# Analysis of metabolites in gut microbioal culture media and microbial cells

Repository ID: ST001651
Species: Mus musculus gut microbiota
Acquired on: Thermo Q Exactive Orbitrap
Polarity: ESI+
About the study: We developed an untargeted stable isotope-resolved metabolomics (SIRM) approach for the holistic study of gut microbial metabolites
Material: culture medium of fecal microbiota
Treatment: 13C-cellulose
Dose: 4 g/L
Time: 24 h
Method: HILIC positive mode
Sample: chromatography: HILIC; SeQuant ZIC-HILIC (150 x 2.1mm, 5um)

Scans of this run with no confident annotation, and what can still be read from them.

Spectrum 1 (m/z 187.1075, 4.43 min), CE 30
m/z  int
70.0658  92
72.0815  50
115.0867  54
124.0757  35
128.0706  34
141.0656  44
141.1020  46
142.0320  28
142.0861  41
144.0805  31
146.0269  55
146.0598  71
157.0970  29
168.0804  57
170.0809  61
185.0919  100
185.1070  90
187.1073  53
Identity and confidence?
Ion formula C8H15N2O3+; adduct and structure open. (p = 0.98).
Peak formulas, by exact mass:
187.1073: C8H15N2O3+ precursor
170.0809: C8H12NO3+ (NH3 lost)
157.0970: C7H13N2O2+ (CH2O lost)
142.0861: C7H12NO2+ (CH3NO lost)
141.1020: C7H13N2O+ (CH2O2 lost)
141.0656: C6H9N2O2+ (C2H6O lost)
128.0706: C6H10NO2+ (C2H5NO lost)
124.0757: C7H10NO+ (CH5NO2 lost)
115.0867: C5H11N2O+ (C3H4O2 lost)
72.0815: C4H10N+
70.0658: C4H8N+

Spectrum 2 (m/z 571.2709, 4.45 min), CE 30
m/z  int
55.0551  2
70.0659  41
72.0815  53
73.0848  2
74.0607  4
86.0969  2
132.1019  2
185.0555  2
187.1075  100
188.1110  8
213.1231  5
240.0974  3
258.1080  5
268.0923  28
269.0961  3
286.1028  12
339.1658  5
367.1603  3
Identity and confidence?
Best ion formula, uncertain: C24H39N6O10+. (p = 0.64).
Peak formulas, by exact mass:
286.1028: C11H16N3O6+
268.0923: C11H14N3O5+
258.1080: C10H16N3O5+
213.1231: C10H17N2O3+
187.1075: C8H15N2O3+
74.0607: C3H8NO+
72.0815: C4H10N+
70.0659: C4H8N+

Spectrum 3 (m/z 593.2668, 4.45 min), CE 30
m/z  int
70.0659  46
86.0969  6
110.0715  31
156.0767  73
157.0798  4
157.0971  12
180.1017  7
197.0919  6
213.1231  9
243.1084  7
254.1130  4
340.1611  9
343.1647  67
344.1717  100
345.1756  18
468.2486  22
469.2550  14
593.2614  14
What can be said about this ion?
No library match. Formula candidates: C24H41N4O13+ (98% of fragment height). Fragments with one fitting formula: 156.0767 C6H10N3O2+, 86.0969 C5H12N+, 70.0659 C4H8N+. Possible markers: 70.0659 (proline immonium).

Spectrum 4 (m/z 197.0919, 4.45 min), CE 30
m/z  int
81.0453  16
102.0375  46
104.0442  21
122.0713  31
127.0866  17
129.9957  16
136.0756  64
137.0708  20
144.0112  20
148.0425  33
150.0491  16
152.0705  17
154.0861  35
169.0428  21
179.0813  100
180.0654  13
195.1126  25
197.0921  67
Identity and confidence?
Best ion formula, uncertain: C9H13N2O3+. (p = 0.77).
Peak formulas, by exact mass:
197.0921: C9H13N2O3+ precursor
180.0654: C9H10NO3+ (NH3 lost)
179.0813: C9H11N2O2+ (H2O lost)
154.0861: C8H12NO2+ (HNCO lost)
152.0705: C8H10NO2+ (CH3NO lost)
137.0708: C7H9N2O+ (C2H4O2 lost)
136.0756: C8H10NO+ (CH3NO2 lost)
127.0866: C6H11N2O+ (C3H2O2 lost)
81.0453: C4H5N2+

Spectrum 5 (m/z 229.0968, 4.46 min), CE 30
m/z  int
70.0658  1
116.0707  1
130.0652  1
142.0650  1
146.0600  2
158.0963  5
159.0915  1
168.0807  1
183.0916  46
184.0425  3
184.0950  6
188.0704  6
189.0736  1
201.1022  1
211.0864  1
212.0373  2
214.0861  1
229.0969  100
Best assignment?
[M+H]+ of C13H12N2O2; best candidate, uncertain: CC1=NC(C(=O)O)Cc2c1[nH]c1ccccc21. (p = 0.55).
Peak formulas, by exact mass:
229.0969: C13H13N2O2+ precursor
188.0704: C11H10NO2+ (C2H3N lost)
183.0916: C12H11N2+ (CH2O2 lost)
158.0963: C11H12N+ (C2HNO2 lost)
Structure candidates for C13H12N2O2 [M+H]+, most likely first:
CC1=NC(C(=O)O)Cc2c1[nH]c1ccccc21, p=55%
something else, p=45%

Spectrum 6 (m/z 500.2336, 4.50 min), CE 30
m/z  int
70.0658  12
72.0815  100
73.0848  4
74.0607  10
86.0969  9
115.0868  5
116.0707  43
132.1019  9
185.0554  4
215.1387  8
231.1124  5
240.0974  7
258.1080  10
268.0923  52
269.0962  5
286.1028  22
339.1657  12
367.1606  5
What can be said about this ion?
Best ion formula, uncertain: C21H34N5O9+. (p = 0.69).
Peak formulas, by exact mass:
367.1606: C16H23N4O6+
286.1028: C11H16N3O6+
268.0923: C11H14N3O5+
258.1080: C10H16N3O5+
240.0974: C10H14N3O4+
231.1124: C13H15N2O2+
215.1387: C10H19N2O3+
185.0554: C7H9N2O4+
132.1019: C6H14NO2+
116.0707: C5H10NO2+
115.0868: C5H11N2O+
86.0969: C5H12N+
74.0607: C3H8NO+
72.0815: C4H10N+
70.0658: C4H8N+

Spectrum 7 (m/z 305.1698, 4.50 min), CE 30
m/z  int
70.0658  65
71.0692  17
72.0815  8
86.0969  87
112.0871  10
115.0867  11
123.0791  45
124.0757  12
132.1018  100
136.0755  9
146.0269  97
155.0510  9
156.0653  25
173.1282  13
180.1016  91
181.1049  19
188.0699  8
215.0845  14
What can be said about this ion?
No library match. No confident formula. Losses from the precursor: C5H8O4 to 173.1282. Fragments with one fitting formula: 115.0867 C5H11N2O+, 86.0969 C5H12N+, 72.0815 C4H10N+, 70.0658 C4H8N+. Possible markers: 86.0969 (leucine or isoleucine immonium), 70.0658 (proline immonium).

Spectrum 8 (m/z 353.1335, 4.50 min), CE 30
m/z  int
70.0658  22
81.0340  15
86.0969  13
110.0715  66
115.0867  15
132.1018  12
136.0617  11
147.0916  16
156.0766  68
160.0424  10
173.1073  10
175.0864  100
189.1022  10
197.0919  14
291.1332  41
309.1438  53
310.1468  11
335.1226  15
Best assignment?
Likely formula C16H20N2O7 ([M+H]+, ion C16H21N2O7+). (p = 0.86).
Peak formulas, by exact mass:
335.1226: C16H19N2O6+ (H2O lost)
309.1438: C15H21N2O5+ (CO2 lost)
291.1332: C15H19N2O4+ (CH2O3 lost)
197.0919: C9H13N2O3+
189.1022: C11H13N2O+
175.0864: C10H11N2O+
173.1073: C11H13N2+
147.0916: C9H11N2+
136.0617: C4H10NO4+
132.1018: C6H14NO2+
115.0867: C5H11N2O+
86.0969: C5H12N+
81.0340: C5H5O+
70.0658: C4H8N+
Structure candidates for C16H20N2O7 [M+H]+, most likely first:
Cc1cc2nc(C(=O)O)c(=O)n(CC(O)C(O)C(O)CO)c2cc1C, p=50%
something else, p=50%

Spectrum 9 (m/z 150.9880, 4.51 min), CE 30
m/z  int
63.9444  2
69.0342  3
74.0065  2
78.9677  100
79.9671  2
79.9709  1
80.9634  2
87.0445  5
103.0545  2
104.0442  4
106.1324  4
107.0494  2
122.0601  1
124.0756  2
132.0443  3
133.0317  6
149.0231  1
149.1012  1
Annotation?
Best ion formula, uncertain: C4H7O2S2+. (p = 0.64) The spectrum may be mixed.
Peak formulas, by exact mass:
87.0445: C4H7O2+ (S2 lost)
78.9677: CH3S2+ (C3H4O2 lost)

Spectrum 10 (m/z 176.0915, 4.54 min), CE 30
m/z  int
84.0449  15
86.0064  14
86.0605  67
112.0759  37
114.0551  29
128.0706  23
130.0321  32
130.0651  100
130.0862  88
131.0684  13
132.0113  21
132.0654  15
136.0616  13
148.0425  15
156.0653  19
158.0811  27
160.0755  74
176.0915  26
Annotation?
Likely formula C7H13NO4 ([M+H]+, ion C7H14NO4+). (p = 0.94) The spectrum may be mixed.
Peak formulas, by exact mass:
176.0915: C7H14NO4+ precursor
158.0811: C7H12NO3+ (H2O lost)
136.0616: C4H10NO4+ (C3H4 lost)
132.0654: C5H10NO3+ (C2H4O lost)
130.0862: C6H12NO2+ (CH2O2 lost)
128.0706: C6H10NO2+ (CH4O2 lost)
114.0551: C5H8NO2+ (C2H6O2 lost)
112.0759: C6H10NO+ (CH2O2 + H2O lost)
86.0605: C4H8NO+ (C3H6O3 lost)
84.0449: C4H6NO+ (C3H8O3 lost)
Structure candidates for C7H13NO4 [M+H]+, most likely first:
CC(O)N1CC(O)CC1C(=O)O (in silico), p=11%
something else, p=89%

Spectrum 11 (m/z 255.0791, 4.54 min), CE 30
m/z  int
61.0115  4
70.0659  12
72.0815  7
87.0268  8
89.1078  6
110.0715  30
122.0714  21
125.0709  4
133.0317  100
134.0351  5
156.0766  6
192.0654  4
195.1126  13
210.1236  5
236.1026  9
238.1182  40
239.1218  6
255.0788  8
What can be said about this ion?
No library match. No confident formula. Fragments with one fitting formula: 72.0815 C4H10N+, 70.0659 C4H8N+. The spectrum may be mixed.

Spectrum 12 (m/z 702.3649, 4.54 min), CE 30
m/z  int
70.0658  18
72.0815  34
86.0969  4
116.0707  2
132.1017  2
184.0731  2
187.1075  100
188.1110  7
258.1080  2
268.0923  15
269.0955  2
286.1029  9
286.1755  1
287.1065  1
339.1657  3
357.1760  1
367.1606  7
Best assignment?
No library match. No confident formula. Fragments with one fitting formula: 72.0815 C4H10N+, 70.0658 C4H8N+. Possible markers: 70.0658 (proline immonium).

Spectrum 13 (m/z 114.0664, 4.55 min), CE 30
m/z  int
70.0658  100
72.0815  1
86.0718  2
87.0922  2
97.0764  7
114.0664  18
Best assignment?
Likely formula C4H7N3O ([M+H]+, ion C4H8N3O+).

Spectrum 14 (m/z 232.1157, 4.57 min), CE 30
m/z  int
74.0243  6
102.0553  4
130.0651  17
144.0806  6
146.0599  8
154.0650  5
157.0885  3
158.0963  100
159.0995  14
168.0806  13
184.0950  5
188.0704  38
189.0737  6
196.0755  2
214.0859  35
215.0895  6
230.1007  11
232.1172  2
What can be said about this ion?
Likely Tetrahydroharman-3-carboxylic acid, CC1NC(C(=O)O)Cc2c1[nH]c1ccccc21 or a close isomer (C13H14N2O2, [M+H]+). The selected precursor is its M+1 isotope peak. (p = 0.74)

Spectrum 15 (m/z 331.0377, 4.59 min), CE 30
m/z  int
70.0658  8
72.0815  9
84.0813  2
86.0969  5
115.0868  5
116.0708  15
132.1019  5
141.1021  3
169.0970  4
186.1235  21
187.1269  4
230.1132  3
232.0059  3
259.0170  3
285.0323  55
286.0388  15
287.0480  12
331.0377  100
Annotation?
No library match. No confident formula. Losses from the precursor: CO2 to 287.0480, CH2O2 to 285.0323. Fragments with one fitting formula: 116.0708 C5H10NO2+, 115.0868 C5H11N2O+, 86.0969 C5H12N+, 72.0815 C4H10N+, 70.0658 C4H8N+.

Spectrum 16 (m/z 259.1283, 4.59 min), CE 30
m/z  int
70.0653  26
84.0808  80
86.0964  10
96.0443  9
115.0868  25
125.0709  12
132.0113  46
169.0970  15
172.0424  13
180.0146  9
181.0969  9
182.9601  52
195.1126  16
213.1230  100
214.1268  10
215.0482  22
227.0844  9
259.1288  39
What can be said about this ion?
Likely formula C11H18N2O5 ([M+H]+, ion C11H19N2O5+). (p = 0.88).
Peak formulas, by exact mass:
259.1288: C11H19N2O5+ precursor
213.1230: C10H17N2O3+ (CH2O2 lost)
195.1126: C10H15N2O2+ (CH2O2 + H2O lost)
181.0969: C9H13N2O2+ (C2H6O3 lost)
169.0970: C8H13N2O2+ (C3H6O3 lost)
125.0709: C6H9N2O+
115.0868: C5H11N2O+
96.0443: C5H6NO+
86.0964: C5H12N+
84.0808: C5H10N+
70.0653: C4H8N+

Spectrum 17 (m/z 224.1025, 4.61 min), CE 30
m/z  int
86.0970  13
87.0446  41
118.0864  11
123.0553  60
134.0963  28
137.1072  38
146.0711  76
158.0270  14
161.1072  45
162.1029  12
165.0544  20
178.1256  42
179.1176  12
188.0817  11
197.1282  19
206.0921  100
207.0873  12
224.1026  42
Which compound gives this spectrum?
Best ion formula, uncertain: C10H14N3O3+. This spectrum alone may not be enough to confirm it. (p = 0.61).
Peak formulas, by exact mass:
224.1026: C10H14N3O3+ precursor
206.0921: C10H12N3O2+ (H2O lost)
188.0817: C10H10N3O+ (2 H2O lost)
165.0544: C9H9O3+ (CH5N3 lost)
162.1029: C9H12N3+ (CH2O3 lost)
146.0711: C8H8N3+ (C2H6O3 lost)
137.1072: C8H13N2+ (C2HNO3 lost)
134.0963: C9H12N+ (CH2N2O3 lost)
123.0553: C6H7N2O+
87.0446: C4H7O2+

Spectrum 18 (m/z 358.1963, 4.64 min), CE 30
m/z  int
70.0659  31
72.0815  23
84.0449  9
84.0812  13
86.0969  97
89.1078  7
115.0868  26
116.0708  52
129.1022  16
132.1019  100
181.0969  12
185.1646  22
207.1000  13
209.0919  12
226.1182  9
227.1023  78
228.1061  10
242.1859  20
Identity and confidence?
Likely formula C16H27N3O6 ([M+H]+, ion C16H28N3O6+). (p = 0.80).
Peak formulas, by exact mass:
242.1859: C12H24N3O2+
227.1023: C10H15N2O4+
226.1182: C10H16N3O3+
209.0919: C10H13N2O3+
207.1000: C10H13N3O2+•
185.1646: C10H21N2O+
181.0969: C9H13N2O2+
132.1019: C6H14NO2+
129.1022: C6H13N2O+
116.0708: C5H10NO2+
115.0868: C5H11N2O+
89.1078: C4H13N2+
86.0969: C5H12N+
84.0812: C5H10N+
84.0449: C4H6NO+
72.0815: C4H10N+
70.0659: C4H8N+

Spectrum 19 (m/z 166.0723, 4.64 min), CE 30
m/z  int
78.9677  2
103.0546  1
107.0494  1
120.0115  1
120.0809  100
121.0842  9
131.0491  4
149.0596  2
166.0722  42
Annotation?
Best ion formula, uncertain: C6H8N5O+. Much of the strong signal is not assigned to this ion. The spectrum may be mixed.

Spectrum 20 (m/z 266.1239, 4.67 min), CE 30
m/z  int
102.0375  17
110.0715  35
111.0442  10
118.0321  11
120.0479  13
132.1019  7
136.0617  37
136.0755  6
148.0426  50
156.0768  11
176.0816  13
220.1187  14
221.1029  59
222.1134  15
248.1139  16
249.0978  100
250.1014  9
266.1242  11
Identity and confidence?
[M+H]+ of C11H15N5O3; a weak lead is NC(=O)C(Cc1cnc[nH]1)NC(=O)C1CCC(=O)N1 or something close to it. (p = 0.50).
Peak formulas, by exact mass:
266.1242: C11H16N5O3+ precursor
249.0978: C11H13N4O3+ (NH3 lost)
248.1139: C11H14N5O2+ (H2O lost)
221.1029: C10H13N4O2+ (CH3NO lost)
220.1187: C10H14N5O+ (CH2O2 lost)
176.0816: C9H10N3O+ (C2H6N2O2 lost)
156.0768: C6H10N3O2+
136.0755: C8H10NO+
136.0617: C5H6N5+
111.0442: C6H7O2+
110.0715: C5H8N3+
Structure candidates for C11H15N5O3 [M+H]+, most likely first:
NC(=O)C(Cc1cnc[nH]1)NC(=O)C1CCC(=O)N1, p=20%
NC(=O)CCC1NC(=O)C(Cc2cnc[nH]2)NC1=O (in silico), p=3%
something else, p=77%

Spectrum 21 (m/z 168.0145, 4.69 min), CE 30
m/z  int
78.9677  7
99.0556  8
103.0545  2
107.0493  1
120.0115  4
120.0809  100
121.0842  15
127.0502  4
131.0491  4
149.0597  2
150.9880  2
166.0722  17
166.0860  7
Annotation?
Best ion formula, uncertain: C4H10NO2S2+. This spectrum alone may not be enough to confirm it. Much of the strong signal is not assigned to this ion.

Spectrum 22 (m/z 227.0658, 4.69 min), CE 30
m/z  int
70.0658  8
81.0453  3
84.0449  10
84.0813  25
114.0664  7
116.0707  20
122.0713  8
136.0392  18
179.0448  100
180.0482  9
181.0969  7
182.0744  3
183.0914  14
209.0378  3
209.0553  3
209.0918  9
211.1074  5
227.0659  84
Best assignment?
[M+H]+ of C9H10N2O5; a weak lead is O=c1ccn2c(n1)OC1C(O)C(CO)OC12 or something close to it. (p = 0.62).
Peak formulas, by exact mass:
227.0659: C9H11N2O5+ precursor
179.0448: C8H7N2O3+ (CH4O2 lost)
136.0392: C7H6NO2+ (C2H5NO3 lost)
84.0449: C4H6NO+
70.0658: C4H8N+
Structure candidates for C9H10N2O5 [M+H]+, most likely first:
O=c1ccn2c(n1)OC1C(O)C(CO)OC12, p=25%
O=c1ccn2c(n1)OC1C(CO)OC2C1O, p=5%
something else, p=70%

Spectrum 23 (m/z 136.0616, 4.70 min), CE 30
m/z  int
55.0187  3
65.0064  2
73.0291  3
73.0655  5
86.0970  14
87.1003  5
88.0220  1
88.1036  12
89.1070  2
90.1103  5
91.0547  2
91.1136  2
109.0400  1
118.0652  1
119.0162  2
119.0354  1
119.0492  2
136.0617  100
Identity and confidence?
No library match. No confident formula. Fragments with one fitting formula: 109.0400 C5H5N2O+, 73.0655 C4H9O+, 73.0291 C3H5O2+.

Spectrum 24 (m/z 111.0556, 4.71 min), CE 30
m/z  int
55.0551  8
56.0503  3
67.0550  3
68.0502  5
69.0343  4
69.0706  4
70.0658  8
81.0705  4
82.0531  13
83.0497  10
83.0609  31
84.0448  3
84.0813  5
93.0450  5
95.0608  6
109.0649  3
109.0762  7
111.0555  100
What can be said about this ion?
[M+H]+ of C5H6N2O; best candidate, uncertain: Imidazole-4-acetaldehyde, O=CCc1c[nH]cn1. (p = 0.64).
Peak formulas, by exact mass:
111.0555: C5H7N2O+ precursor
93.0450: C5H5N2+ (H2O lost)
84.0448: C4H6NO+ (HCN lost)
83.0609: C4H7N2+ (CO lost)
69.0343: C4H5O+ (CH2N2 lost)
68.0502: C4H6N+ (HNCO lost)
56.0503: C3H6N+ (C2HNO lost)
55.0551: C4H7+ (CN2O lost)
Structure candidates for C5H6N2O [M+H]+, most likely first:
Imidazole-4-acetaldehyde, O=CCc1c[nH]cn1, p=64%
1,2-dihydropyrazine-2-carbaldehyde, O=CC1C=NC=CN1, p=4%
something else, p=32%

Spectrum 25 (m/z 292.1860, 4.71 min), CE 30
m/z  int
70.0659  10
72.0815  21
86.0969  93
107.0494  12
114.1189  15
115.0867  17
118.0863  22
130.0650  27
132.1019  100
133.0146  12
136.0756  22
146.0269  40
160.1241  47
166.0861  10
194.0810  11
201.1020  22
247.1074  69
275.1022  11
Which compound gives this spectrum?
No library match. No confident formula. Fragments with one fitting formula: 130.0650 C9H8N+, 118.0863 C5H12NO2+, 115.0867 C5H11N2O+, 86.0969 C5H12N+, 72.0815 C4H10N+, 70.0659 C4H8N+. Possible markers: 130.0650 (indole methylene), 86.0969 (leucine or isoleucine immonium).
